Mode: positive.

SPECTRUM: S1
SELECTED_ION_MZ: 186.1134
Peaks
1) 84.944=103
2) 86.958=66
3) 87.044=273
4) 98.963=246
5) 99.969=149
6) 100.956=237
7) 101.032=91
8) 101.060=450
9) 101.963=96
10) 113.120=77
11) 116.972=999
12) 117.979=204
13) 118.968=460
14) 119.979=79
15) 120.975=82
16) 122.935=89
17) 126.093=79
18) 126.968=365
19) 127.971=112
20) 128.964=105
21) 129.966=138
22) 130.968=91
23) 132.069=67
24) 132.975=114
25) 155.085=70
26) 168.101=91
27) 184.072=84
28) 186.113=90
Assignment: Tentative composition C9H16NO3+. The call may need more than this one scan. Some main peaks are unassigned, so the spectrum may be mixed. Retention 719 s.

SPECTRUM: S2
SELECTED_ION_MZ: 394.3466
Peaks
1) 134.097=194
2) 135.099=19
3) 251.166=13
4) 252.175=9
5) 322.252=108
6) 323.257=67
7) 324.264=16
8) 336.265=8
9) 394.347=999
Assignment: [M+H]+ of C28H43N, probably DODPA, CC(C)(C)CC(C)(C)c1ccc(Nc2ccc(C(C)(C)CC(C)(C)C)cc2)cc1. (p = 0.70). Retention 610 s.
Chance of each structure for C28H43N [M+H]+: DODPA, CC(C)(C)CC(C)(C)c1ccc(Nc2ccc(C(C)(C)CC(C)(C)C)cc2)cc1 0.70; CCCCCC(C)(C)c1ccc(Nc2ccc(C(C)(C)CCCCC)cc2)cc1 0.12; CCC(C)(C)C(C)(C)c1ccc(Nc2ccc(C(C)(C)C(C)(C)CC)cc2)cc1 0.04; none of these 0.14
Annotated peaks: m/z 394.347 precursor; m/z 336.265 C24H34N+ (piece *CC(C)(C)c1ccc(Nc2ccc(C(C)(C)CC(C)(C)C)cc2)cc1); m/z 322.252 C23H32N+ (piece *C(C)(C)c1ccc(Nc2ccc(C(C)(C)CC(C)(C)C)cc2)cc1); m/z 252.175 C18H22N+ (loss of C10H22); m/z 134.097 C9H12N+

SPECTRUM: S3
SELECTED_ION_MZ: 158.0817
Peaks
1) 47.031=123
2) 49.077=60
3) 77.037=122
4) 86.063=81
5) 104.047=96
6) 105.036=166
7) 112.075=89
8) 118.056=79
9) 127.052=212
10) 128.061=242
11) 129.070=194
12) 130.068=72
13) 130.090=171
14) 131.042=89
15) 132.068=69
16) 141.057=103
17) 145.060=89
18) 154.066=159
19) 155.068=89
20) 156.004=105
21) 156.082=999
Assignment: Tentative composition C7H12NO3+. This scan alone may not settle the call. Some main peaks are unassigned, so the spectrum may be mixed. Retention 696 s.

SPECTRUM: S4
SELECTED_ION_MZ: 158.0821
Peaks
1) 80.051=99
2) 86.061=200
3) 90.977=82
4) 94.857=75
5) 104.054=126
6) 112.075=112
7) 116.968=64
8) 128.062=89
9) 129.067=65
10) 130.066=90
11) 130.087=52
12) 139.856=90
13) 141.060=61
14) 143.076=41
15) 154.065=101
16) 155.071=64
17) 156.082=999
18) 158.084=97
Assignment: Tentative composition C7H12NO3+. This scan alone may not settle the call. Some main peaks are unassigned, so the spectrum may be mixed. Retention 759 s.

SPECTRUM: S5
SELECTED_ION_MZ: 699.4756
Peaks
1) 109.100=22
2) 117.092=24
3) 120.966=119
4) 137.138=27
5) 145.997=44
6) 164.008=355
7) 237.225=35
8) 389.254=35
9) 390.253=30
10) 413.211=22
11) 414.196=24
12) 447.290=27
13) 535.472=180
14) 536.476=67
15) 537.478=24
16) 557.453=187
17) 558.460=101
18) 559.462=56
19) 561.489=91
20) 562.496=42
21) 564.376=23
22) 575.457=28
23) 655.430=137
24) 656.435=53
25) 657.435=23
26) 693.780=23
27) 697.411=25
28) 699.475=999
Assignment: Neutral losses: C2H8NO4P to 558.460. Retention 543 s.

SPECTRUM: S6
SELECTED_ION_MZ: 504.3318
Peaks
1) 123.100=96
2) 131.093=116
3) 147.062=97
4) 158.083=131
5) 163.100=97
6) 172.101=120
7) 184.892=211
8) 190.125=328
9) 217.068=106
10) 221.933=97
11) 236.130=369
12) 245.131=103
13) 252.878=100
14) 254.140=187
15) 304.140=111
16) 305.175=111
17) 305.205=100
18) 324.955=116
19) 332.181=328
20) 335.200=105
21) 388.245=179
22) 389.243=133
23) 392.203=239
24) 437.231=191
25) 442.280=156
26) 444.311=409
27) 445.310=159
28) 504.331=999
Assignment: Ion C27H47NNaO6+, likely [M+Na]+ of C27H47NO6; structure open. This scan alone may not settle the call. (p = 0.79). Retention 513 s.
Annotated peaks: m/z 504.331 precursor; m/z 392.203 C19H31NNaO6+ (loss of C8H16); m/z 388.245 C21H35NNaO4+ (loss of C6H12O2); m/z 332.181 C17H27NNaO4+ (loss of C10H20O2); m/z 254.140 C13H20NO4+; m/z 236.130 C13H18NO3+; m/z 217.068 C7H14NaO6+; m/z 158.083 C7H12NO3+

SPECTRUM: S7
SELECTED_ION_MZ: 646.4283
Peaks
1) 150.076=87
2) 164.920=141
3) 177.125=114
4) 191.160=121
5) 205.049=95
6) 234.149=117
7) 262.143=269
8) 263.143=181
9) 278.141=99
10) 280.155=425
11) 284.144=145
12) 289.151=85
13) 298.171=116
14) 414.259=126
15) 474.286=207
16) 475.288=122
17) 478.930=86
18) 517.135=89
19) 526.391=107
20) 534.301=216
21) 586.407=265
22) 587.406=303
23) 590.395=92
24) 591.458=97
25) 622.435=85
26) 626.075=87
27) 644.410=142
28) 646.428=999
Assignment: Tentative composition C35H61NNaO8+. This scan alone may not settle the call. (p = 0.72). Retention 563 s.
Annotated peaks: m/z 646.428 precursor; m/z 586.407 C33H57NNaO6+ (loss of C2H4O2); m/z 534.301 C27H45NNaO8+ (loss of C8H16); m/z 474.286 C25H41NNaO6+ (loss of C10H20O2); m/z 414.259 C23H37NNaO4+; m/z 278.141 C15H20NO4+; m/z 177.125 C10H18NaO+; m/z 150.076 C5H12NO4+

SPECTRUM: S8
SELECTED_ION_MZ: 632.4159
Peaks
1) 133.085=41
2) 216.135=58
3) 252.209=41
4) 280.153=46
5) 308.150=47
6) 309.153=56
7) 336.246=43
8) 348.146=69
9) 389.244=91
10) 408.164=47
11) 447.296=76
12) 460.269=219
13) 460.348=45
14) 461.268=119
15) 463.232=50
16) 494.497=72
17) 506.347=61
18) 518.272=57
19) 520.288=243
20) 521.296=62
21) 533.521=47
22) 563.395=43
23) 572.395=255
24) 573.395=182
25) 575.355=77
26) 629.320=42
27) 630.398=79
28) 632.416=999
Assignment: Tentative composition C34H59NNaO8+. This scan alone may not settle the call. (p = 0.73). Retention 522 s.
Annotated peaks: m/z 632.416 precursor; m/z 575.355 C31H52NaO8+ (loss of C3H7N); m/z 520.288 C26H43NNaO8+ (loss of C8H16); m/z 518.272 C26H41NNaO8+ (loss of C8H18); m/z 463.232 C23H36NaO8+ (loss of C11H23N); m/z 460.269 C24H39NNaO6+ (loss of C10H20O2); m/z 408.164 C18H27NNaO8+; m/z 348.146 C16H23NNaO6+; m/z 309.153 C13H25O8+; m/z 216.135 C12H19NNaO+

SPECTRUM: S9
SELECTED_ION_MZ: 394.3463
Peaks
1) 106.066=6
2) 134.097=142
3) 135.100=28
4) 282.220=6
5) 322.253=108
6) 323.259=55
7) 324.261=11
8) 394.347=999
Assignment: [M+H]+ of C28H43N, probably DODPA, CC(C)(C)CC(C)(C)c1ccc(Nc2ccc(C(C)(C)CC(C)(C)C)cc2)cc1. Class: Benzene and substituted derivatives. (p = 0.71). Retention 609 s.
Chance of each structure for C28H43N [M+H]+: DODPA, CC(C)(C)CC(C)(C)c1ccc(Nc2ccc(C(C)(C)CC(C)(C)C)cc2)cc1 0.71; CCCCCC(C)(C)c1ccc(Nc2ccc(C(C)(C)CCCCC)cc2)cc1 0.12; CCC(C)(C)C(C)(C)c1ccc(Nc2ccc(C(C)(C)C(C)(C)CC)cc2)cc1 0.04; none of these 0.13
Annotated peaks: m/z 394.347 precursor; m/z 322.253 C23H32N+ (piece *C(C)(C)c1ccc(Nc2ccc(C(C)(C)CC(C)(C)C)cc2)cc1); m/z 282.220 C20H28N+ (piece *c1ccc(Nc2ccc(C(C)(C)CC(C)(C)C)cc2)cc1); m/z 134.097 C9H12N+; m/z 106.066 C7H8N+

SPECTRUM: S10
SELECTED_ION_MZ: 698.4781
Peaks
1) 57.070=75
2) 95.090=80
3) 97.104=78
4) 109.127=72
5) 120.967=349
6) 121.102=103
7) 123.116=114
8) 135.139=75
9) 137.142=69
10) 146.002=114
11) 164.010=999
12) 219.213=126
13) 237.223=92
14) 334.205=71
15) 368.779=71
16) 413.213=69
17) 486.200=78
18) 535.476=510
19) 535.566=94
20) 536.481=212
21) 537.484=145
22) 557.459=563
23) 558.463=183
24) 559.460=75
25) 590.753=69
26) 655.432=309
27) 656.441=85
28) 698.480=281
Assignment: Tentatively the lipid PE 31:1 (C36H70NO8P, [M+Na]+). This scan alone may not settle the call. (p = 0.68). Retention 530 s.
Annotated peaks: m/z 698.480 precursor; m/z 655.432 C34H65NaO8P+ (loss of C2H5N); m/z 557.459 C34H62NaO4+ (loss of C2H8NO4P); m/z 237.223 C16H29O+; m/z 219.213 C16H27+; m/z 146.002 C4H5NO3P+; m/z 121.102 C9H13+; m/z 120.967 C2H2O4P+; m/z 57.070 C4H9+

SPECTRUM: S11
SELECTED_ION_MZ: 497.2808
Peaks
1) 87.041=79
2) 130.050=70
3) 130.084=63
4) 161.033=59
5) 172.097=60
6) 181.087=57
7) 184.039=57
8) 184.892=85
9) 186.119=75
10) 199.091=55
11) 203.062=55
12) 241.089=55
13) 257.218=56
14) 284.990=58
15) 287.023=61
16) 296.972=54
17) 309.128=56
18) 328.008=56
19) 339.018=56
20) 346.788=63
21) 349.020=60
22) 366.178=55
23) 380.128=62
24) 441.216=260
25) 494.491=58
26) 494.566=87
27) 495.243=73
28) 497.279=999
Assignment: Tentative composition C28H43NaO4P+. This ion alone may not settle the call. Retention 524 s.

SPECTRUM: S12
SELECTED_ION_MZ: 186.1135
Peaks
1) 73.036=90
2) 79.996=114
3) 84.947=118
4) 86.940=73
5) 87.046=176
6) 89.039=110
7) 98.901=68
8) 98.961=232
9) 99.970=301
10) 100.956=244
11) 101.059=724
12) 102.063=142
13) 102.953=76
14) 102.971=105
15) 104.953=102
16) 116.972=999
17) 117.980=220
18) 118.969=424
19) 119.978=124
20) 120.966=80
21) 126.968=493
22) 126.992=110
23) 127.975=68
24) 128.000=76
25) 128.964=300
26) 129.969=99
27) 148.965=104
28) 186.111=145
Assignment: Tentative composition C9H16NO3+. The call may need more than this one scan. Some main peaks are unassigned, so the spectrum may be mixed. Retention 783 s.

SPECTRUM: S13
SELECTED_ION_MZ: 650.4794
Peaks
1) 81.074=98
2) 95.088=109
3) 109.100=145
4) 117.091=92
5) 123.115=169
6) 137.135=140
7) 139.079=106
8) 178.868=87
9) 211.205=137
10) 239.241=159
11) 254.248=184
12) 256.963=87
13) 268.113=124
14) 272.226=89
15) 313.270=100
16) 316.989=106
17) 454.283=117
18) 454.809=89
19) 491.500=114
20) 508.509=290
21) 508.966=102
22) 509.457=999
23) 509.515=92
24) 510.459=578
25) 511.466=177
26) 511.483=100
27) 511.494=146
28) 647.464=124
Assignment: Ion C34H69NO8P+, likely [M+H]+ of C34H68NO8P; structure open. Class: Glycerophospholipids. (p = 0.81). Retention 517 s.
Annotated peaks: m/z 509.457 C32H61O4+ (loss of C2H8NO4P); m/z 508.509 C33H66NO2+ (loss of CH3O6P); m/z 313.270 C19H37O3+; m/z 254.248 C16H32NO+; m/z 211.205 C14H27O+; m/z 123.115 C9H15+; m/z 117.091 C6H13O2+; m/z 109.100 C8H13+

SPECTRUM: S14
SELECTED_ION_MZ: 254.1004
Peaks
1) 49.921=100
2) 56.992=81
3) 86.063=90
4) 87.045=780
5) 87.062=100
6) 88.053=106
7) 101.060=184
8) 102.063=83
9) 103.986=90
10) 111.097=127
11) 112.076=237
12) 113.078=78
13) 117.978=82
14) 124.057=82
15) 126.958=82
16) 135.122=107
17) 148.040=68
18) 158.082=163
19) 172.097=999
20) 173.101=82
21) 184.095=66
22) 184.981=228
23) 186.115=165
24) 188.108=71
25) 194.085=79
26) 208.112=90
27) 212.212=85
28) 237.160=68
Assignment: Ion C10H17NNaO5+, likely [M+Na]+ of C10H17NO5; structure open. Class: Carboxylic acids and derivatives. This scan alone may not settle the call. (p = 0.73). Retention 737 s.
Chance of each structure for C10H17NO5 [M+Na]+: 2-[acetyl(2-acetyloxyethyl)amino]ethyl acetate, CC(=O)OCCN(CCOC(C)=O)C(C)=O 0.37; none of these 0.63
Annotated peaks: m/z 184.095 C7H15NNaO3+ (loss of C3H2O2); m/z 172.097 C8H14NO3+ (loss of C2H3NaO2); m/z 158.082 C7H12NO3+ (loss of C3H5NaO2); m/z 148.040 C8H6NO2+ (loss of C2H11NaO3); m/z 117.978 C2NO5+ (loss of C8H17Na); m/z 112.076 C6H10NO+ (loss of C4H7NaO4); m/z 101.060 C5H9O2+ (loss of C5H8NNaO3); m/z 87.045 C4H7O2+ (loss of C6H10NNaO3)

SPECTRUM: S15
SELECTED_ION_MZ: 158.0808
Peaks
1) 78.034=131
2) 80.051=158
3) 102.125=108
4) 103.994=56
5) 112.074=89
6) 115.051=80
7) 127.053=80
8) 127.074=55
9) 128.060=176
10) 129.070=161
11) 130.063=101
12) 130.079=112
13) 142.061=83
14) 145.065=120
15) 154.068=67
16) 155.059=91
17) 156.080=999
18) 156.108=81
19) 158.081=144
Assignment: Tentative composition C7H12NO3+. This scan alone may not settle the call. Some main peaks are unassigned, so the spectrum may be mixed. Retention 792 s.

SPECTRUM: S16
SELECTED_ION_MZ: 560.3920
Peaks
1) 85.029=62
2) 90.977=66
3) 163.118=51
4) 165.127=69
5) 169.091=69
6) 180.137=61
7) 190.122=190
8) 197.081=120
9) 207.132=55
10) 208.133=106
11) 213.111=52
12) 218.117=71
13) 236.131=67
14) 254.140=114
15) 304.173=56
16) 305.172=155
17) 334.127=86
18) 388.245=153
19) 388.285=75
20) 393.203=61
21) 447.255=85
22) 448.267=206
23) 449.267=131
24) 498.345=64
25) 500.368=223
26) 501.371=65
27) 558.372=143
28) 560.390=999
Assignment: Ion C31H55NNaO6+, likely [M+Na]+ of C31H55NO6; structure open. This scan alone may not settle the call. (p = 0.78). Retention 564 s.
Annotated peaks: m/z 560.390 precursor; m/z 500.368 C29H51NNaO4+ (loss of C2H4O2); m/z 448.267 C23H39NNaO6+ (loss of C8H16); m/z 388.245 C21H35NNaO4+ (loss of C10H20O2); m/z 334.127 C15H21NNaO6+; m/z 254.140 C13H20NO4+; m/z 236.131 C13H18NO3+; m/z 85.029 C4H5O2+

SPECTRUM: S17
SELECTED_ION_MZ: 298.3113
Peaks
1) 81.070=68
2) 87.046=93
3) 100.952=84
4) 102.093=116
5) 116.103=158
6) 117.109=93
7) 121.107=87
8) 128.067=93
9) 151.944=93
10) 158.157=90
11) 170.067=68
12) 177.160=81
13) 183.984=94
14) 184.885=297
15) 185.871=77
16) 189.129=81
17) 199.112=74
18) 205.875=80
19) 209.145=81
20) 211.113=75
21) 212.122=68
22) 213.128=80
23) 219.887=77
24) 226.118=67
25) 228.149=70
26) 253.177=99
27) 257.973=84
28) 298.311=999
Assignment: Tentative composition C19H40NO+. This scan alone may not settle the call. Retention 548 s.

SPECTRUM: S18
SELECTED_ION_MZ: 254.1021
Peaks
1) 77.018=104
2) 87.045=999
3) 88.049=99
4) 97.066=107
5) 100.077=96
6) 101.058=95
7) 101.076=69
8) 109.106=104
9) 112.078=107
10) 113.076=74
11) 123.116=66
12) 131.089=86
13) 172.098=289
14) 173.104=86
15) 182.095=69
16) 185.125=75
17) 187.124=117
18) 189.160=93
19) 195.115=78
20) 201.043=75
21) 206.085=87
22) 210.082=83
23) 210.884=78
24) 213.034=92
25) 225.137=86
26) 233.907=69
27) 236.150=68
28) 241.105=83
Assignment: Small ions: 100.077 C5H10NO+, 87.045 C4H7O2+. Formula candidates: C12H16NO5+, score 0.23. Retention 526 s.

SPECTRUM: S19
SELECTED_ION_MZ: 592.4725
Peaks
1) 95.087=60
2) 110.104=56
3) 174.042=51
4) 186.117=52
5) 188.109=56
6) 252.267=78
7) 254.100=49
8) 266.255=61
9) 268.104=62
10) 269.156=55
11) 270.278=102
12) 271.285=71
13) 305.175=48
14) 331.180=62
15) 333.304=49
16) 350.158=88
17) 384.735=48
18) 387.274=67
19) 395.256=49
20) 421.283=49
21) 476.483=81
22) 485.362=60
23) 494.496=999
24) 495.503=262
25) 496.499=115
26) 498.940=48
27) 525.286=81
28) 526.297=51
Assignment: Tentatively the lipid CerP 32:0;O2 (C32H66NO6P, [M+H]+). (p = 0.58). Retention 535 s.
Annotated peaks: m/z 494.496 C32H64NO2+ (loss of H3PO4); m/z 395.256 C19H40O6P+ (loss of C13H27N); m/z 270.278 C17H36NO+; m/z 252.267 C17H34N+; m/z 188.109 C12H14NO+; m/z 95.087 C7H11+

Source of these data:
Source given for the study: environmental samples
MS platform: maXis
Preparation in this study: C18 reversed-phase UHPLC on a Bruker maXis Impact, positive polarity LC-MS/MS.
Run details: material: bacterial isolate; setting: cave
Project: Cave Bacteria Metabolic Profiling
Repository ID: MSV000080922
